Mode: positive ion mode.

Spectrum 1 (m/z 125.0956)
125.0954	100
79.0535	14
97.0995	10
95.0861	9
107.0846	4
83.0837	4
Ion C8H13O+, likely [M+H]+ of C8H12O; structure open. Confidence 0.80. RT = 149 s.
Peak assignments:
125.0954: C8H13O+ (precursor)
107.0846: C8H11+ loss of H2O
95.0861: C7H11+ loss of CH2O
79.0535: C6H7+ loss of C2H6O
Possible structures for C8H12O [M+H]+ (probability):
2,6-Octadienal, CC=CCCC=CC=O: 0.18
2-methylcyclohex-3-ene-1-carbaldehyde, CC1C=CCCC1C=O: 0.05
5-Ethylcyclopent-1-enecarboxAldehyde, CCC1CCC=C1C=O: 0.04
not listed: 0.73

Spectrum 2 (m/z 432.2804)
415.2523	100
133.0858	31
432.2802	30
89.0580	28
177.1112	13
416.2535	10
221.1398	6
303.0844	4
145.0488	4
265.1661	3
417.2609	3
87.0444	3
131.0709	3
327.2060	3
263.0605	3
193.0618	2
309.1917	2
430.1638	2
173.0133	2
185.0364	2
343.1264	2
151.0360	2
[M+NH4]+ of C18H38O10, probably Nonaethylene glycol, OCCOCCOCCOCCOCCOCCOCCOCCOCCO. Class: Organooxygen compounds. Confidence 0.85. RT = 142 s.
Peak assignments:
432.2802: C18H42NO10+ (precursor)
415.2523: C18H39O10+ loss of NH3
177.1112: C8H17O4+
133.0858: C6H13O3+
Possible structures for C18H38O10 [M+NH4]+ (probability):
Nonaethylene glycol, OCCOCCOCCOCCOCCOCCOCCOCCOCCO: 0.85
not listed: 0.15

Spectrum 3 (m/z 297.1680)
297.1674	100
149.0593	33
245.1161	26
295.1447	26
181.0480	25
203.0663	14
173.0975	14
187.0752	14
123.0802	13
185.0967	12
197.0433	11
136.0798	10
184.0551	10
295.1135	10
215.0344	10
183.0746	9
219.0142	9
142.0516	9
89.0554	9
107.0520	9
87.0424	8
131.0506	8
Fragments with one fitting formula: 123.0802 C8H11O+. RT = 142 s

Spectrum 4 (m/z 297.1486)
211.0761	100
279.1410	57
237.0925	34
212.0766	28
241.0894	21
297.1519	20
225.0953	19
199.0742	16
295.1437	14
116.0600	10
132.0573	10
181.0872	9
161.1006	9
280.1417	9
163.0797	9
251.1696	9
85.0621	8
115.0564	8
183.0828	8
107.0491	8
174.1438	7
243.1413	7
The ion is C19H21O3+. A better scan would help confirm this. RT = 153 s

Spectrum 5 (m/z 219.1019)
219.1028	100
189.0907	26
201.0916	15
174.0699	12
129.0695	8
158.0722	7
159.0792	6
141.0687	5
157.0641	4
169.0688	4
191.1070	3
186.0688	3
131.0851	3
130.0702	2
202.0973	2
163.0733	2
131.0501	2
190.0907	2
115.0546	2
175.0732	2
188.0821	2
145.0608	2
Losses from the precursor: H2O to 201.0916, CO to 191.1070, CH2O to 189.0907. Fragments with one fitting formula: 131.0851 C10H11+, 129.0695 C10H9+, 115.0546 C9H7+. RT = 153 s

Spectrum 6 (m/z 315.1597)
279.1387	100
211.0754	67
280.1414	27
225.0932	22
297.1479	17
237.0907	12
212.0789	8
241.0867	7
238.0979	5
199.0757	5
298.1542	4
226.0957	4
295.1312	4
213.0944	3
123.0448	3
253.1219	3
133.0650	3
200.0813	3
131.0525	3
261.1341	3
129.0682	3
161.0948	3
[M+H]+ of C19H22O4; a weak lead is Oc1ccc2cc1Oc1ccc(cc1)CCC(O)CC(O)CC2 or something close to it. Confidence 0.51. RT = 154 s.
Peak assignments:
297.1479: C19H21O3+ loss of H2O
279.1387: C19H19O2+ loss of 2 H2O
237.0907: C16H13O2+ loss of C3H10O2
211.0754: C14H11O2+
199.0757: C13H11O2+
Possible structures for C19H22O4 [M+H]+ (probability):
Oc1ccc2cc1Oc1ccc(cc1)CCC(O)CC(O)CC2: 0.28
Oc1ccc2cc1Oc1ccc(cc1)CCCCC(O)C(O)C2 (in silico): 0.04
Oc1ccc2cc1Oc1ccc(cc1)C(O)CCCC(O)CC2: 0.04
Oc1ccc2cc1Oc1ccc(cc1)C(O)CC(O)CCCC2: 0.03
not listed: 0.61

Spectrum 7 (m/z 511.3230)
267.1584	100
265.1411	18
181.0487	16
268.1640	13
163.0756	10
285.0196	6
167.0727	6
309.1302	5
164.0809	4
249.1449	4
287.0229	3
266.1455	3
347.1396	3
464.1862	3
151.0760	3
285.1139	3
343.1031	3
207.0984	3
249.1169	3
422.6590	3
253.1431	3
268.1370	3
Tentative composition C26H48NaO8+. A better scan would help confirm this. Confidence 0.90. RT = 148 s.
Peak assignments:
309.1302: C14H22NaO6+
267.1584: C15H23O4+
265.1411: C13H22NaO4+
249.1449: C13H22NaO3+
181.0487: C9H9O4+
163.0756: C10H11O2+

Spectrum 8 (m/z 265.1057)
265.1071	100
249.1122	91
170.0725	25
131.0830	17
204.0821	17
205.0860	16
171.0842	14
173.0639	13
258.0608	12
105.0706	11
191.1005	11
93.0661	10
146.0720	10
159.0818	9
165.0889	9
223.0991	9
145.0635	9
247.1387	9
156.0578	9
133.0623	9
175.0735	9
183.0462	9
Tentative composition C14H17O5+. A better scan would help confirm this. RT = 154 s

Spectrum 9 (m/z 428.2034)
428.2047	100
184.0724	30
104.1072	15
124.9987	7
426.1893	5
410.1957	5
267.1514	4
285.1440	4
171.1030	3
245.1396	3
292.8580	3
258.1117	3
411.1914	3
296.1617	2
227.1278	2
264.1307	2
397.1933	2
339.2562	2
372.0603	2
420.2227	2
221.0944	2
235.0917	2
A weak lead: LPC 9:1;O2, C17H34NO9P, [M+H]+. Confidence 0.58. RT = 147 s.
Peak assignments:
428.2047: C17H35NO9P+ (precursor)
296.1617: C12H27NO5P+
245.1396: C15H19NO2+•
227.1278: C12H19O4+
184.0724: C5H15NO4P+
171.1030: C12H13N+•
124.9987: C2H6O4P+
104.1072: C5H14NO+

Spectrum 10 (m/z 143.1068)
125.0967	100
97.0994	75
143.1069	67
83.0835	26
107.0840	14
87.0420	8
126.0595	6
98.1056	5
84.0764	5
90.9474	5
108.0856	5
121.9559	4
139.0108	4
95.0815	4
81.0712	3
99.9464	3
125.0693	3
The ion is C8H15O2+. A better scan would help confirm this. RT = 149 s

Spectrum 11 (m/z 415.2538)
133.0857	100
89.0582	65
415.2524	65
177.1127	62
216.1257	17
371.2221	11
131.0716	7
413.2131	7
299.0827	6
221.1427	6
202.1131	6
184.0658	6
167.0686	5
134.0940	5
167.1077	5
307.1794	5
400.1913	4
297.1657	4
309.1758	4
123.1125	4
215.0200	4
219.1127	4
[M+H]+ of C18H38O10, probably Nonaethylene glycol, OCCOCCOCCOCCOCCOCCOCCOCCOCCO. A better scan would help confirm this. Confidence 0.77. RT = 141 s.
Peak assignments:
415.2524: C18H39O10+ (precursor)
177.1127: C8H17O4+
133.0857: C6H13O3+
Possible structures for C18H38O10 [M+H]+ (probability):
Nonaethylene glycol, OCCOCCOCCOCCOCCOCCOCCOCCOCCO: 0.77
OCCOCCOCCOCC(COCCO)COCCOCCOCCO: 0.04
COCOCOCCCOCOCCCOCOCCCOCCOCCO: 0.03
not listed: 0.16

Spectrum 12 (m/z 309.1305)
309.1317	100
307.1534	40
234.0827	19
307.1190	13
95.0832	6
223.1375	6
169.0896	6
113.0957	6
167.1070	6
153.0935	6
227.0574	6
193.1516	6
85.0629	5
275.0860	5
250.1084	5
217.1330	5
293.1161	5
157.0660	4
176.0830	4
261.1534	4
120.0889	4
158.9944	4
Tentative composition C14H22NaO6+. A better scan would help confirm this. RT = 148 s

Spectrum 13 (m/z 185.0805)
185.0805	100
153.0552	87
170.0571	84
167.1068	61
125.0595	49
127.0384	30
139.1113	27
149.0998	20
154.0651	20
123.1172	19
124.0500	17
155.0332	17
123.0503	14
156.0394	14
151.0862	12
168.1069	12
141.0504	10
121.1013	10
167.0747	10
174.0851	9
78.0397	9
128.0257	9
Ion C9H13O4+, likely [M+H]+ of C9H12O4; structure open. RT = 145 s

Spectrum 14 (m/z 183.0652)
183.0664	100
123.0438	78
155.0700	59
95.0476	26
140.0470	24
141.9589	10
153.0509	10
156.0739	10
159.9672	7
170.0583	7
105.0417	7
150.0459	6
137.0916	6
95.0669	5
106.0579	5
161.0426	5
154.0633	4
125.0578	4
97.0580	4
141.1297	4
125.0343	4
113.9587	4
Losses from the precursor: CO to 155.0700, C2H4O2 to 123.0438. Fragments with one fitting formula: 155.0700 C8H11O3+, 123.0438 C7H7O2+. RT = 141 s

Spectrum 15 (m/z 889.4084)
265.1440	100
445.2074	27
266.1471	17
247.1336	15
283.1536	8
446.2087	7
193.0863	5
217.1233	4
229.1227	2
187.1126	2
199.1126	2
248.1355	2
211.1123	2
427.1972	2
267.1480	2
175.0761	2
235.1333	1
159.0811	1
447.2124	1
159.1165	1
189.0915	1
Tentative composition C42H65O20+. Confidence 0.68. RT = 140 s.
Peak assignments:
445.2074: C21H33O10+
283.1536: C15H23O5+
265.1440: C15H21O4+
193.0863: C11H13O3+

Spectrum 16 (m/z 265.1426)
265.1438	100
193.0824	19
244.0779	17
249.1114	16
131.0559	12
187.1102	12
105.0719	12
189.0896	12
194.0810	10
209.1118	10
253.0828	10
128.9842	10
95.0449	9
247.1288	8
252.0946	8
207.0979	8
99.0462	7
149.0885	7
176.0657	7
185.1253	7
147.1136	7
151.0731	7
The ion is C15H21O4+. A better scan would help confirm this. RT = 137 s

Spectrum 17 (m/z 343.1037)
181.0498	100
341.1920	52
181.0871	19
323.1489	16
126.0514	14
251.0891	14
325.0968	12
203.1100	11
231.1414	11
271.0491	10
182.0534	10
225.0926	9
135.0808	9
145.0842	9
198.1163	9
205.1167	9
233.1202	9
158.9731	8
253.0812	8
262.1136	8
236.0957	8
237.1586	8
The ion is C15H19O9+. A better scan would help confirm this. RT = 136 s

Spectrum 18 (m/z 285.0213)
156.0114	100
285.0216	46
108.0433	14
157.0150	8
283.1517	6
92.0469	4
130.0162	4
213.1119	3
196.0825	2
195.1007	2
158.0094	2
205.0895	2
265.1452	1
[M+H]+ of C10H9ClN4O2S, probably Sulfachloropyridazine, Nc1ccc(S(=O)(=O)Nc2ccc(Cl)nn2)cc1. Class: Benzene and substituted derivatives. Confidence 0.90. RT = 147 s.
Peak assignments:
285.0216: C10H10ClN4O2S+ (precursor)
156.0114: C6H6NO2S+
130.0162: C4H5ClN3+
Possible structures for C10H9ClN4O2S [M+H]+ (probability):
Sulfachloropyridazine, Nc1ccc(S(=O)(=O)Nc2ccc(Cl)nn2)cc1: 0.90
Sulfaclozine, Nc1ccc(S(=O)(=O)Nc2cncc(Cl)n2)cc1: 0.04
not listed: 0.06

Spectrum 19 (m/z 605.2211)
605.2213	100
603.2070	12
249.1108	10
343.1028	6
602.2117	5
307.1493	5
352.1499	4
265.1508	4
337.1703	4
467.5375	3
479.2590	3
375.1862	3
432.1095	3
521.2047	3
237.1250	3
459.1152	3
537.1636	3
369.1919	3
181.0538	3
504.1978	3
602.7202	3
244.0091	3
The ion is C28H38NaO13+. A better scan would help confirm this. RT = 153 s

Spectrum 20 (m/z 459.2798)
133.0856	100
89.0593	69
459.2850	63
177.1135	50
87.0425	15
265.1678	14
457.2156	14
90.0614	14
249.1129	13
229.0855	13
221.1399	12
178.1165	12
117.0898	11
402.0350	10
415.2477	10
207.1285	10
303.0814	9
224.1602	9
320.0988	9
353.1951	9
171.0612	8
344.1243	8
Fragments with one fitting formula: 133.0856 C6H13O3+, 89.0593 C4H9O2+. RT = 152 s

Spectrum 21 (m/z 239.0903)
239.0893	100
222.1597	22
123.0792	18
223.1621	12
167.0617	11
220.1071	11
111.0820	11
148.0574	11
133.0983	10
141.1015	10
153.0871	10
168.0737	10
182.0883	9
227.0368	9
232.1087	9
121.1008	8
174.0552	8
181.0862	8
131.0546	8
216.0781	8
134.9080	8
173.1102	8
Tentative composition C10H16NaO5+. A better scan would help confirm this. RT = 146 s

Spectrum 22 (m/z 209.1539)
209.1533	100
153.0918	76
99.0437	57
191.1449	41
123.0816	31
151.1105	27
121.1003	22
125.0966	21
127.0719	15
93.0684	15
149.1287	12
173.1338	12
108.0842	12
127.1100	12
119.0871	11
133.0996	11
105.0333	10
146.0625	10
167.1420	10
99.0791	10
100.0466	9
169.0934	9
Tentative composition C13H21O2+. RT = 147 s
